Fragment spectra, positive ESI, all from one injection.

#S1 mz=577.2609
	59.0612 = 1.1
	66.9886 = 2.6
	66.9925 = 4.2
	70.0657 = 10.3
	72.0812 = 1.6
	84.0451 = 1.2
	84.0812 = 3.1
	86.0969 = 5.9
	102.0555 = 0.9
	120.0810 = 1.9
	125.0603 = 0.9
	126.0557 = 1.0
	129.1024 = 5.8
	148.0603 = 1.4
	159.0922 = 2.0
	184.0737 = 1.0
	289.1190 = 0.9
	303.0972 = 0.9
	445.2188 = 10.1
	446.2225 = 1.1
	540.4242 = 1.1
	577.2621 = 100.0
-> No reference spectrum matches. No formula scored well. Neutral losses: C5H8O4 to 445.2188. Small ions: 159.0922 C10H11N2+, 129.1024 C6H13N2O+, 126.0557 C6H8NO2+, 125.0603 C7H9O2+, 120.0810 C8H10N+, 102.0555 C4H8NO2+, 86.0969 C5H12N+, 84.0812 C5H10N+, 84.0451 C4H6NO+, 72.0812 C4H10N+, 70.0657 C4H8N+. Often a marker: 159.0922 (tryptophan immonium), 120.0810 (phenylalanine immonium), 84.0812 (lysine or pipecolate immonium); isomers are possible. Eluted at 1.4 min.

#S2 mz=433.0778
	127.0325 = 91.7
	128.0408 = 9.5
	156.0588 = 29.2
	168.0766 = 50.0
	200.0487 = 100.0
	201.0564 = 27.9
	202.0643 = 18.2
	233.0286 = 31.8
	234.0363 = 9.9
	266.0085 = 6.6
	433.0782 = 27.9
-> Likely formula C14H20N6O4S3 ([M+H]+, ion C14H21N6O4S3+). Eluted at 1.4 min.
Peak formulas, by exact mass: m/z 433.0782 C14H21N6O4S3+ precursor; m/z 266.0085 C7H12N3O2S3+ (C7H9N3O2 lost); m/z 234.0363 C7H12N3O2S2+ (C7H9N3O2S lost); m/z 202.0643 C7H12N3O2S+; m/z 200.0487 C7H10N3O2S+; m/z 168.0766 C7H10N3O2+; m/z 156.0588 C6H10N3S+; m/z 127.0325 C5H7N2S+
Chance of each structure for C14H20N6O4S3 [M+H]+: Cn1cnc(SSSc2ncn(C)c2CC(N)C(=O)O)c1CC(N)C(=O)O (in silico) 19%; other 81%

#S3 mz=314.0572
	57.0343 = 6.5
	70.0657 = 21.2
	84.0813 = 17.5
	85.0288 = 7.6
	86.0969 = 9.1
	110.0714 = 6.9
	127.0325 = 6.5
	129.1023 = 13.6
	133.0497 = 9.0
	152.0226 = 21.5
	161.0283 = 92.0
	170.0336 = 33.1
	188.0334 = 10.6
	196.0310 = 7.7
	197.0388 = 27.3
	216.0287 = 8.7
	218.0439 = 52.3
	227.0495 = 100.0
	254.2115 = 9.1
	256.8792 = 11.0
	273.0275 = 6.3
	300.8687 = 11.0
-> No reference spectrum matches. No formula scored well. Small ions: 110.0714 C5H8N3+, 86.0969 C5H12N+, 85.0288 C4H5O2+, 84.0813 C5H10N+, 70.0657 C4H8N+. Often a marker: 84.0813 (lysine or pipecolate immonium), 70.0657 (proline immonium); isomers are possible. Eluted at 1.4 min.

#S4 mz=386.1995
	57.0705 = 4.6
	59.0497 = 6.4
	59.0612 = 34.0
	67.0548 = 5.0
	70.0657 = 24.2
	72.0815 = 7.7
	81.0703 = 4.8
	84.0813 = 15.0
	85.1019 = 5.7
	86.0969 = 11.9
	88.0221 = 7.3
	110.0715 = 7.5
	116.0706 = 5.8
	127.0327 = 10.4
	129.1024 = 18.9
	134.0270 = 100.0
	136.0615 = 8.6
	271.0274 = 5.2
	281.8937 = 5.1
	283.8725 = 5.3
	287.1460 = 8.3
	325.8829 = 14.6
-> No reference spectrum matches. No formula scored well. Small ions: 129.1024 C6H13N2O+, 116.0706 C5H10NO2+, 110.0715 C5H8N3+, 86.0969 C5H12N+, 85.1019 C6H13+, 84.0813 C5H10N+, 72.0815 C4H10N+, 70.0657 C4H8N+, 59.0497 C3H7O+. Often a marker: 84.0813 (lysine or pipecolate immonium), 70.0657 (proline immonium); isomers are possible. Eluted at 1.4 min.

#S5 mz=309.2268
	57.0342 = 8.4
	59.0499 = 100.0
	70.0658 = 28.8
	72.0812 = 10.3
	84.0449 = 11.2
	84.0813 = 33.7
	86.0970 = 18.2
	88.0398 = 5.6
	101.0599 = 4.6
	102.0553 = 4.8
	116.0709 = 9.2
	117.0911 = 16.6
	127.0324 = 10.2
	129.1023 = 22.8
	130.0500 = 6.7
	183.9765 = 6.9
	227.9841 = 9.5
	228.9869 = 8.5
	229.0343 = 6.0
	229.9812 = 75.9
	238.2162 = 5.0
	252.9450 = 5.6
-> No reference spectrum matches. No formula scored well. Small ions: 129.1023 C6H13N2O+, 117.0911 C6H13O2+, 116.0709 C5H10NO2+, 88.0398 C3H6NO2+, 86.0970 C5H12N+, 84.0813 C5H10N+, 84.0449 C4H6NO+, 72.0812 C4H10N+, 70.0658 C4H8N+, 57.0342 C3H5O+. Often a marker: 86.0970 (leucine or isoleucine immonium), 84.0813 (lysine or pipecolate immonium), 70.0658 (proline immonium); isomers are possible. Eluted at 1.5 min.

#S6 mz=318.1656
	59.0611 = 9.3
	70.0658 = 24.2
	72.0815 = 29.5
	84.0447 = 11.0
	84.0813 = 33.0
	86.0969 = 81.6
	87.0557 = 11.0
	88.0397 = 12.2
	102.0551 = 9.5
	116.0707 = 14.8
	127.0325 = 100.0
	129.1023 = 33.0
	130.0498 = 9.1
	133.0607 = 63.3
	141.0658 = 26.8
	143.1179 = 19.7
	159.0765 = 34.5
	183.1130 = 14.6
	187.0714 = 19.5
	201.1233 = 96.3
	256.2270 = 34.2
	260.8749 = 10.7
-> Tentative composition C13H24N3O6+. Eluted at 1.5 min.
Peak formulas, by exact mass: m/z 201.1233 C9H17N2O3+ (C4H7NO3 lost); m/z 187.0714 C7H11N2O4+ (C6H13NO2 lost); m/z 183.1130 C9H15N2O2+ (C4H9NO4 lost); m/z 159.0765 C6H11N2O3+ (C7H13NO3 lost); m/z 143.1179 C7H15N2O+ (C6H9NO5 lost); m/z 141.0658 C6H9N2O2+ (C7H15NO4 lost); m/z 133.0607 C4H9N2O3+ (C9H15NO3 lost); m/z 130.0498 C5H8NO3+ (C8H16N2O3 lost); m/z 129.1023 C6H13N2O+ (C7H11NO5 lost); m/z 116.0707 C5H10NO2+; m/z 102.0551 C4H8NO2+; m/z 88.0397 C3H6NO2+; m/z 87.0557 C3H7N2O+; m/z 86.0969 C5H12N+; m/z 84.0813 C5H10N+; m/z 84.0447 C4H6NO+; m/z 72.0815 C4H10N+; m/z 70.0658 C4H8N+; m/z 59.0611 C2H7N2+
Chance of each structure for C13H23N3O6 [M+H]+: Leu-Asp-Ala, CC(C)CC(N)C(=O)NC(CC(=O)O)C(=O)NC(C)C(=O)O 14%; Ile-Asp-Ala, CCC(C)C(N)C(=O)NC(CC(=O)O)C(=O)NC(C)C(=O)O 8%; Gly-Glu-Leu, CC(C)CC(NC(=O)C(CCC(=O)O)NC(=O)CN)C(=O)O 4%; other 74%

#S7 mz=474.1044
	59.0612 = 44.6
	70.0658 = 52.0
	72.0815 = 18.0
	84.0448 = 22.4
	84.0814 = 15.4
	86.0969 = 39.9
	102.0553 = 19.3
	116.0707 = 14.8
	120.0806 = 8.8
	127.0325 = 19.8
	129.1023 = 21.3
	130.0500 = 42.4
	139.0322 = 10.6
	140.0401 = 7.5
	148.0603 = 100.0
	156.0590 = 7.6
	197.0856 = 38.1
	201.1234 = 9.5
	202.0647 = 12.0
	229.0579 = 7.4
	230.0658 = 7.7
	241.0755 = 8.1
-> Tentative composition C16H24N7O4S3+. This ion alone may not settle the call. Eluted at 1.5 min.
Peak formulas, by exact mass: m/z 241.0755 C9H13N4O2S+; m/z 201.1234 C9H17N2O3+; m/z 156.0590 C6H10N3S+; m/z 148.0603 C5H10NO4+; m/z 139.0322 C6H7N2S+; m/z 130.0500 C5H8NO3+; m/z 129.1023 C6H13N2O+; m/z 127.0325 C5H7N2S+; m/z 120.0806 C8H10N+; m/z 116.0707 C5H10NO2+; m/z 102.0553 C4H8NO2+; m/z 86.0969 C5H12N+; m/z 84.0814 C5H10N+; m/z 84.0448 C4H6NO+; m/z 72.0815 C4H10N+; m/z 70.0658 C4H8N+; m/z 59.0612 C2H7N2+

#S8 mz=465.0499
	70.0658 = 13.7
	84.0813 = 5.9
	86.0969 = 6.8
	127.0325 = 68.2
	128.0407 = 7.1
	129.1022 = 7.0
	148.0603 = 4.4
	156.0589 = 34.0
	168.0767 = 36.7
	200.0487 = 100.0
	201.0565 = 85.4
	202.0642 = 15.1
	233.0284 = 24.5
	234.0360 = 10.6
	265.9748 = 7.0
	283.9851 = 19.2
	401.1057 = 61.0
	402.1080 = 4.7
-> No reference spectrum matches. No formula scored well. Small ions: 168.0767 C7H10N3O2+, 129.1022 C6H13N2O+, 86.0969 C5H12N+, 84.0813 C5H10N+, 70.0658 C4H8N+. Eluted at 1.5 min.

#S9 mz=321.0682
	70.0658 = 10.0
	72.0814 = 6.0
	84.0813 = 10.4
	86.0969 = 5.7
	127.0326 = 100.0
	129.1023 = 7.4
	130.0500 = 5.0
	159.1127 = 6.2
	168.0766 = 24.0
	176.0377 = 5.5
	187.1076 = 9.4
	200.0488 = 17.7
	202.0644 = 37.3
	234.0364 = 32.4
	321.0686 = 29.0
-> Likely formula C10H16N4O4S2 ([M+H]+, ion C10H17N4O4S2+). Likely class: Carboxylic acids and derivatives. Eluted at 1.5 min.
Peak formulas, by exact mass: m/z 321.0686 C10H17N4O4S2+ precursor; m/z 234.0364 C7H12N3O2S2+ (C3H5NO2 lost); m/z 202.0644 C7H12N3O2S+ (C3H5NO2S lost); m/z 200.0488 C7H10N3O2S+ (C3H7NO2S lost); m/z 187.1076 C8H15N2O3+ (C2H2N2OS2 lost); m/z 176.0377 C6H10NO3S+ (C4H7N3OS lost); m/z 168.0766 C7H10N3O2+ (C3H7NO2S2 lost); m/z 159.1127 C7H15N2O2+ (C3H2N2O2S2 lost); m/z 130.0500 C5H8NO3+ (C5H9N3OS2 lost); m/z 129.1023 C6H13N2O+ (C4H4N2O3S2 lost); m/z 127.0326 C5H7N2S+ (C5H10N2O4S lost); m/z 86.0969 C5H12N+; m/z 84.0813 C5H10N+; m/z 72.0814 C4H10N+; m/z 70.0658 C4H8N+
Chance of each structure for C10H16N4O4S2 [M+H]+: Cn1cnc(SSCC(N)C(=O)O)c1CC(N)C(=O)O (in silico) 21%; other 79%

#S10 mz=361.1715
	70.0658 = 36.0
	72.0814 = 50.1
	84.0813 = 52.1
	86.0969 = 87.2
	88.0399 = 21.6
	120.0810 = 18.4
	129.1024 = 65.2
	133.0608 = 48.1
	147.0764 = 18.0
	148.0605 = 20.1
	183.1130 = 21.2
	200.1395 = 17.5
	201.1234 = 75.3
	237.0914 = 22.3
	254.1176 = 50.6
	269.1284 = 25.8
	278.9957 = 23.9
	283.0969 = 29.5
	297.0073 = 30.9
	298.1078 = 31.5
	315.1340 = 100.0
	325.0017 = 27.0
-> Likely formula C14H24N4O7 ([M+H]+, ion C14H25N4O7+). Eluted at 1.5 min.
Peak formulas, by exact mass: m/z 201.1234 C9H17N2O3+ (C5H8N2O4 lost); m/z 200.1395 C9H18N3O2+ (C5H7NO5 lost); m/z 183.1130 C9H15N2O2+ (C5H10N2O5 lost); m/z 148.0605 C5H10NO4+; m/z 147.0764 C5H11N2O3+; m/z 133.0608 C4H9N2O3+; m/z 129.1024 C6H13N2O+; m/z 120.0810 C8H10N+; m/z 88.0399 C3H6NO2+; m/z 86.0969 C5H12N+; m/z 84.0813 C5H10N+; m/z 72.0814 C4H10N+; m/z 70.0658 C4H8N+

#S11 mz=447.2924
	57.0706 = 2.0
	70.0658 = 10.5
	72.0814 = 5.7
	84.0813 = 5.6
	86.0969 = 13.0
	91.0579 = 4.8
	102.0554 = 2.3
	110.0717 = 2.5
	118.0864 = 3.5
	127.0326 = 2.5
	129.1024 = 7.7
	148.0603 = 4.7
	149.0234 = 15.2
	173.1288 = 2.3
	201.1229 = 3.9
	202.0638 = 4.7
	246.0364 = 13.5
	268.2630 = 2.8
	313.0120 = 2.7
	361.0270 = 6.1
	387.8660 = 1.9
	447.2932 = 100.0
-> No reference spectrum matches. No formula scored well. Small ions: 173.1288 C8H17N2O2+, 129.1024 C6H13N2O+, 118.0864 C5H12NO2+, 110.0717 C5H8N3+, 102.0554 C4H8NO2+, 86.0969 C5H12N+, 84.0813 C5H10N+, 72.0814 C4H10N+, 70.0658 C4H8N+, 57.0706 C4H9+. Often a marker: 110.0717 (histidine immonium), 86.0969 (leucine or isoleucine immonium), 84.0813 (lysine or pipecolate immonium); isomers are possible. Eluted at 1.5 min.

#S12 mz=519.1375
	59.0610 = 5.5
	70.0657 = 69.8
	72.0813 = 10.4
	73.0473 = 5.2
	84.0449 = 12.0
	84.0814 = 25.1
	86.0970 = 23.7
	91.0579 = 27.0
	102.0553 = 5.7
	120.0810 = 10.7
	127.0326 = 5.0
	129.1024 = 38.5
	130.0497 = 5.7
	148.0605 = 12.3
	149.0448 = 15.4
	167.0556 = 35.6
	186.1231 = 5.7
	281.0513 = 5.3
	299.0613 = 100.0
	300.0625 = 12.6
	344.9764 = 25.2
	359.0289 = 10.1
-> Likely metal adduct ion. Eluted at 1.5 min.

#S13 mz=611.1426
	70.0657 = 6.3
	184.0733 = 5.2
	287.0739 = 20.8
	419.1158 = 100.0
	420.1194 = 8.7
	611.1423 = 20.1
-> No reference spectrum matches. Candidate ion formulas, none certain: C34H24N2NaO8+ (94% of fragment height). Small ions: 70.0657 C4H8N+. Eluted at 1.5 min.

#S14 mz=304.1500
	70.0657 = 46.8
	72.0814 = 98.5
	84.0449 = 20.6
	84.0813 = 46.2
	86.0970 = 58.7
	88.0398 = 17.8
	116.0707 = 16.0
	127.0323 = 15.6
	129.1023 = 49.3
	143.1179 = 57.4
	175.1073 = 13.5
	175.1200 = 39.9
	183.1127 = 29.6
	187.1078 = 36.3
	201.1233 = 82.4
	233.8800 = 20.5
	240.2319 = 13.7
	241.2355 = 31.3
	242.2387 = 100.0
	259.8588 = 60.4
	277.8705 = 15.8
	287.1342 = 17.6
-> Likely formula C12H21N3O6 ([M+H]+, ion C12H22N3O6+). Eluted at 1.5 min.
Peak formulas, by exact mass: m/z 201.1233 C9H17N2O3+ (C3H5NO3 lost); m/z 187.1078 C8H15N2O3+ (C4H7NO3 lost); m/z 183.1127 C9H15N2O2+ (C3H7NO4 lost); m/z 175.1073 C7H15N2O3+ (C5H7NO3 lost); m/z 143.1179 C7H15N2O+ (C5H7NO5 lost); m/z 129.1023 C6H13N2O+ (C6H9NO5 lost); m/z 116.0707 C5H10NO2+ (C7H12N2O4 lost); m/z 88.0398 C3H6NO2+; m/z 86.0970 C5H12N+; m/z 84.0813 C5H10N+; m/z 84.0449 C4H6NO+; m/z 72.0814 C4H10N+; m/z 70.0657 C4H8N+

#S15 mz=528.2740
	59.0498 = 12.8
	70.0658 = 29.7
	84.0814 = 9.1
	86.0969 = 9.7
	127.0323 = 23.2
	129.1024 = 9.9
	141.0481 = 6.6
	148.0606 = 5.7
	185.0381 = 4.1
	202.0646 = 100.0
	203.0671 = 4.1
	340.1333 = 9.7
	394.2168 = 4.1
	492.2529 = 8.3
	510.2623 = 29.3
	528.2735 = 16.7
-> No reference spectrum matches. Candidate ion formulas, none certain: C25H42N3O7S+ (92% of fragment height). Top candidate: [M+H]+ of C25H41N3O7S. If C25H42N3O7S+: fragment formulas: 492.2529 C25H38N3O5S+, 394.2168 C20H32N3O3S+, 340.1333 C15H22N3O4S+, 202.0646 C7H12N3O2S+, 185.0381 C7H9N2O2S+, 148.0606 C5H10NO4+, 141.0481 C6H9N2S+, 129.1024 C6H13N2O+, 127.0323 C5H7N2S+, 86.0969 C5H12N+, 84.0814 C5H10N+, 70.0658 C4H8N+, 59.0498 C3H7O+. Eluted at 1.5 min.

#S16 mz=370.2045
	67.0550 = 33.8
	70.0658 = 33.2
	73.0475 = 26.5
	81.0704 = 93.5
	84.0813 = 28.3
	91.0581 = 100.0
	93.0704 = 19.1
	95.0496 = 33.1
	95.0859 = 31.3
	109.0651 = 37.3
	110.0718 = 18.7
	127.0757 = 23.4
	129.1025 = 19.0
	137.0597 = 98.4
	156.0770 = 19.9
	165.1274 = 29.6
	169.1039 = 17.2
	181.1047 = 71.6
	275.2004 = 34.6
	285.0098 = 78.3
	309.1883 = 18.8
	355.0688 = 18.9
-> Tentative composition C19H32NO4S+. Eluted at 1.5 min.
Peak formulas, by exact mass: m/z 309.1883 C18H29O2S+ (CH3NO2 lost); m/z 275.2004 C18H27O2+ (CH5NO2S lost); m/z 181.1047 C11H17S+ (C8H15NO4 lost); m/z 165.1274 C11H17O+; m/z 137.0597 C8H9O2+; m/z 127.0757 C7H11O2+; m/z 109.0651 C7H9O+; m/z 95.0859 C7H11+; m/z 95.0496 C6H7O+; m/z 93.0704 C7H9+; m/z 91.0581 C4H11S+; m/z 84.0813 C5H10N+; m/z 81.0704 C6H9+; m/z 70.0658 C4H8N+; m/z 67.0550 C5H7+

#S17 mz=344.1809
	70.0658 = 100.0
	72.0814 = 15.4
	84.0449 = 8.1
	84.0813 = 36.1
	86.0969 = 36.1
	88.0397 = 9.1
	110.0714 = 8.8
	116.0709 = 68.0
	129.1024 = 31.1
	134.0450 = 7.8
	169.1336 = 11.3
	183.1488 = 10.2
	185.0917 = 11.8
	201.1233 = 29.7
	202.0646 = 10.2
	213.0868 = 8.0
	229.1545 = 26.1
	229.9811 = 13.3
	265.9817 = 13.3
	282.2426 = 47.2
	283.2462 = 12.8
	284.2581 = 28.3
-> Tentative composition C15H26N3O6+. The call may need more than this one scan. Eluted at 1.5 min.
Peak formulas, by exact mass: m/z 229.1545 C11H21N2O3+ (C4H5NO3 lost); m/z 213.0868 C9H13N2O4+ (C6H13NO2 lost); m/z 201.1233 C9H17N2O3+ (C6H9NO3 lost); m/z 185.0917 C8H13N2O3+ (C7H13NO3 lost); m/z 183.1488 C10H19N2O+ (C5H7NO5 lost); m/z 169.1336 C9H17N2O+ (C6H9NO5 lost); m/z 134.0450 C4H8NO4+; m/z 129.1024 C6H13N2O+; m/z 116.0709 C5H10NO2+; m/z 110.0714 C5H8N3+; m/z 88.0397 C3H6NO2+; m/z 86.0969 C5H12N+; m/z 84.0813 C5H10N+; m/z 84.0449 C4H6NO+; m/z 72.0814 C4H10N+; m/z 70.0658 C4H8N+

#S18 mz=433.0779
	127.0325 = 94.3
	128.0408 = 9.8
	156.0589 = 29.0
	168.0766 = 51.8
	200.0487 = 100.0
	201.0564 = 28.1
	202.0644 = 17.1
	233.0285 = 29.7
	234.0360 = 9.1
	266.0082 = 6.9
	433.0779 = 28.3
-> Likely formula C14H20N6O4S3 ([M+H]+, ion C14H21N6O4S3+). Eluted at 1.5 min.
Peak formulas, by exact mass: m/z 433.0779 C14H21N6O4S3+ precursor; m/z 202.0644 C7H12N3O2S+; m/z 200.0487 C7H10N3O2S+; m/z 168.0766 C7H10N3O2+; m/z 156.0589 C6H10N3S+; m/z 127.0325 C5H7N2S+
Chance of each structure for C14H20N6O4S3 [M+H]+: Cn1cnc(SSSc2ncn(C)c2CC(N)C(=O)O)c1CC(N)C(=O)O (in silico) 19%; other 81%

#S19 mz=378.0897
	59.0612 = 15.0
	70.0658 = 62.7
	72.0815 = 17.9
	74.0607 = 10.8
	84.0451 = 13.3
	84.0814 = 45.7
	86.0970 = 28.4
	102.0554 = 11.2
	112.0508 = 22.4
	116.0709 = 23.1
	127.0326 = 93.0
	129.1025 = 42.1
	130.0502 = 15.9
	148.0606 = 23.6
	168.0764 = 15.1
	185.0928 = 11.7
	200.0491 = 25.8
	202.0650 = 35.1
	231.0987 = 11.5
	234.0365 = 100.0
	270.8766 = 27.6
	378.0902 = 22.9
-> Likely formula C12H19N5O5S2 ([M+H]+, ion C12H20N5O5S2+). A better scan would help confirm this. Eluted at 1.5 min.
Peak formulas, by exact mass: m/z 378.0902 C12H20N5O5S2+ precursor; m/z 234.0365 C7H12N3O2S2+ (C5H8N2O3 lost); m/z 202.0650 C7H12N3O2S+ (C5H8N2O3S lost); m/z 200.0491 C7H10N3O2S+ (C5H10N2O3S lost); m/z 185.0928 C8H13N2O3+ (C4H7N3O2S2 lost); m/z 168.0764 C7H10N3O2+; m/z 148.0606 C5H10NO4+; m/z 130.0502 C5H8NO3+; m/z 129.1025 C6H13N2O+; m/z 127.0326 C5H7N2S+; m/z 116.0709 C5H10NO2+; m/z 112.0508 C4H6N3O+; m/z 102.0554 C4H8NO2+; m/z 86.0970 C5H12N+; m/z 84.0814 C5H10N+; m/z 84.0451 C4H6NO+; m/z 74.0607 C3H8NO+; m/z 72.0815 C4H10N+; m/z 70.0658 C4H8N+; m/z 59.0612 C2H7N2+
Chance of each structure for C12H19N5O5S2 [M+H]+: Cn1cnc(SSCC(N)C(=O)NCC(=O)O)c1CC(N)C(=O)O (in silico) 12%; other 88%

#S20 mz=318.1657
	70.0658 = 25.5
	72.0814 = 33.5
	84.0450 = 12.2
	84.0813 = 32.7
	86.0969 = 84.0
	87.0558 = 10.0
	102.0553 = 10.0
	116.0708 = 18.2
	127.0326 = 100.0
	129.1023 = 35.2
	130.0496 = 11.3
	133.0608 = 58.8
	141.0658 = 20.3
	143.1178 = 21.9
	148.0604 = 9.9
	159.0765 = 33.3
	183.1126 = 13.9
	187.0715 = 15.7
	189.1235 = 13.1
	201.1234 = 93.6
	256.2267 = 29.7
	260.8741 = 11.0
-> Likely formula C13H23N3O6 ([M+H]+, ion C13H24N3O6+). Eluted at 1.6 min.
Peak formulas, by exact mass: m/z 201.1234 C9H17N2O3+ (C4H7NO3 lost); m/z 189.1235 C8H17N2O3+ (C5H7NO3 lost); m/z 187.0715 C7H11N2O4+ (C6H13NO2 lost); m/z 183.1126 C9H15N2O2+ (C4H9NO4 lost); m/z 159.0765 C6H11N2O3+ (C7H13NO3 lost); m/z 148.0604 C5H10NO4+ (C8H14N2O2 lost); m/z 143.1178 C7H15N2O+ (C6H9NO5 lost); m/z 141.0658 C6H9N2O2+ (C7H15NO4 lost); m/z 133.0608 C4H9N2O3+ (C9H15NO3 lost); m/z 130.0496 C5H8NO3+ (C8H16N2O3 lost); m/z 129.1023 C6H13N2O+ (C7H11NO5 lost); m/z 116.0708 C5H10NO2+; m/z 102.0553 C4H8NO2+; m/z 87.0558 C3H7N2O+; m/z 86.0969 C5H12N+; m/z 84.0813 C5H10N+; m/z 84.0450 C4H6NO+; m/z 72.0814 C4H10N+; m/z 70.0658 C4H8N+

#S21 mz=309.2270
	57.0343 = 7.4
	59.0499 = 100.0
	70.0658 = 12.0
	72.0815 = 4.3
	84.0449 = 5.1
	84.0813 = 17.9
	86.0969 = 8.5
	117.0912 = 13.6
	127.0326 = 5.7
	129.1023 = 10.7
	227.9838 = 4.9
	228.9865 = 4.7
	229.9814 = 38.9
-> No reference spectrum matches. No formula scored well. Small ions: 129.1023 C6H13N2O+, 117.0912 C6H13O2+, 86.0969 C5H12N+, 84.0813 C5H10N+, 84.0449 C4H6NO+, 70.0658 C4H8N+. Often a marker: 84.0813 (lysine or pipecolate immonium); isomers are possible. Eluted at 1.6 min.

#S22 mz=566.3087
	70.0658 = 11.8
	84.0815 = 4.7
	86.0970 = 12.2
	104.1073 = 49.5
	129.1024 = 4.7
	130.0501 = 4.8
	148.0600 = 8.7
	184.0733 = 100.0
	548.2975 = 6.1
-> Likely formula C26H48NO10P ([M+H]+, ion C26H49NO10P+). Eluted at 1.6 min.
Peak formulas, by exact mass: m/z 184.0733 C5H15NO4P+; m/z 148.0600 C5H10NO4+; m/z 130.0501 C5H8NO3+; m/z 104.1073 C5H14NO+; m/z 86.0970 C5H12N+; m/z 84.0815 C5H10N+; m/z 70.0658 C4H8N+
Chance of each structure for C26H48NO10P [M+H]+: CCCCCC(O)C=CC1C(O)CC(O)C1CC=CCC(=O)OC(CO)COP(=O)([O-])OCC[N+](C)(C)C (in silico) 21%; other 79%

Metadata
Organism or sample type: Bathymodiolus azoricus
Instrument: Q Exactive
Preparation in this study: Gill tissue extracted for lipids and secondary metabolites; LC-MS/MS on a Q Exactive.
Material: gill tissue
Project: Bathymodiolus comp
